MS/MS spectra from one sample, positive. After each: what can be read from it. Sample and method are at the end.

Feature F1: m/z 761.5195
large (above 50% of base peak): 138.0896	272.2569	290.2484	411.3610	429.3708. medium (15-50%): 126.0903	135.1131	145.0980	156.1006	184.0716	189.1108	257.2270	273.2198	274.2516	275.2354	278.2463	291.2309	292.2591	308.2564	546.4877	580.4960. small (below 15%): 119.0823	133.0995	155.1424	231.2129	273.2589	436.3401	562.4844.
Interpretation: No confident formula. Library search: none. Eluted at 474 s.

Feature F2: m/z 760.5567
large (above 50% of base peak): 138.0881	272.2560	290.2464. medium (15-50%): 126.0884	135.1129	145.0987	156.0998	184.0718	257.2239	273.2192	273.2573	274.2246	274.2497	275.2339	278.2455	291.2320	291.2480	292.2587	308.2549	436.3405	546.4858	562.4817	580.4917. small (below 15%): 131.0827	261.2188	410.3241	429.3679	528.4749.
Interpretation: Losses from the precursor: C6H12O6 to 580.4917. Low-mass fragments fit 135.1129 C5H15N2O2+. No confident formula. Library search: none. Eluted at 475 s.

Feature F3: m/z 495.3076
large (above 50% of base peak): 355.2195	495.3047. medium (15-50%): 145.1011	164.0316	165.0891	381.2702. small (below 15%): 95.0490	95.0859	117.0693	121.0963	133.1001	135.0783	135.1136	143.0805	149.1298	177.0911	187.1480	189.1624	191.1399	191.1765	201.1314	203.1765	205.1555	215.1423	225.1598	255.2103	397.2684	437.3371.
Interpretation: Low-mass fragments fit 145.1011 C11H13+, 121.0963 C4H13N2O2+, 117.0693 C9H9+, 95.0859 C7H11+, 95.0490 C6H7O+. No confident formula. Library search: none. Eluted at 475 s.

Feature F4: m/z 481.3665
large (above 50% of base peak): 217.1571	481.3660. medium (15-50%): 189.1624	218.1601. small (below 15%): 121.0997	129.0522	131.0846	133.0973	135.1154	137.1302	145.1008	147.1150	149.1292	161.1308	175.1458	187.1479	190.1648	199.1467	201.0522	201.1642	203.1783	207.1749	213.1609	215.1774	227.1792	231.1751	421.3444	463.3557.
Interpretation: Ion formula C32H49O3+; adduct and structure open. This scan alone may not settle the call. Eluted at 476 s.

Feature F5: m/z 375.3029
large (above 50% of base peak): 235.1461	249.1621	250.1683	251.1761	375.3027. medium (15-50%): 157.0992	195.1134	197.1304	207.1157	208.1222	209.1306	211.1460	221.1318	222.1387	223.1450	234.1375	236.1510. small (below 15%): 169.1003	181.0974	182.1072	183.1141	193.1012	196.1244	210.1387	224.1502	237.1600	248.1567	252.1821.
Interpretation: Tentative composition C28H39+. This scan alone may not settle the call. Eluted at 477 s.

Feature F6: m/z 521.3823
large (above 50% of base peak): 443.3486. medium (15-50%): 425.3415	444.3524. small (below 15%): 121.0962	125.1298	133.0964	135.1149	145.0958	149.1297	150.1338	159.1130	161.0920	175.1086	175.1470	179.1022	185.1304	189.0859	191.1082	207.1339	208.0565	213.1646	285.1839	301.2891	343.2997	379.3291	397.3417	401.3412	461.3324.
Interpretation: Ion C31H53O6+, likely [M+H]+ of C31H52O6; structure open. Eluted at 477 s.

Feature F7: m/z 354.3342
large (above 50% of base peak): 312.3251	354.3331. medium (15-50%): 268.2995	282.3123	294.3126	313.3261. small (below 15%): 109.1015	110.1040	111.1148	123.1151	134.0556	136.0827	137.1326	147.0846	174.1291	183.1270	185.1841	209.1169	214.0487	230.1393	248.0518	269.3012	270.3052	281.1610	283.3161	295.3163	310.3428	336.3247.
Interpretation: Losses from the precursor: C2H2O to 312.3251, C2H4O2 to 294.3126. Low-mass fragments fit 137.1326 C10H17+, 109.1015 C8H13+. No confident formula. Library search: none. Eluted at 479 s.

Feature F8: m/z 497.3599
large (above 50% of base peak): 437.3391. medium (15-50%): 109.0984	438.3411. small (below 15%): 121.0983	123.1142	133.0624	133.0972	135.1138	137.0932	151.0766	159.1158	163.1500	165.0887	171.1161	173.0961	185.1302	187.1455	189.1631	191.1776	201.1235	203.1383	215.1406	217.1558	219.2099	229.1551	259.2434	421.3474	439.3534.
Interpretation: Tentative composition C32H49O4+. This scan alone may not settle the call. Eluted at 484 s.
Assigned peaks: m/z 437.3391 C30H45O2+ loss of C2H4O2 | m/z 421.3474 C30H45O+ loss of C2H4O3 | m/z 219.2099 C16H27+ | m/z 189.1631 C14H21+ | m/z 173.0961 C12H13O+ | m/z 171.1161 C13H15+ | m/z 159.1158 C12H15+

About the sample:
Organism or sample type: Atta texana
MS platform: maXis
Study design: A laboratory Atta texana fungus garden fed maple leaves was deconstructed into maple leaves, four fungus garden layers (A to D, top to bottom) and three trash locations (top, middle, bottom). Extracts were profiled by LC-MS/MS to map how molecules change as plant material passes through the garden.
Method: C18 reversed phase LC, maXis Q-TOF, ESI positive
Setting: fungus garden layer A
Material: fungus garden
Extract: dichloromethane-methanol (2:1)
Data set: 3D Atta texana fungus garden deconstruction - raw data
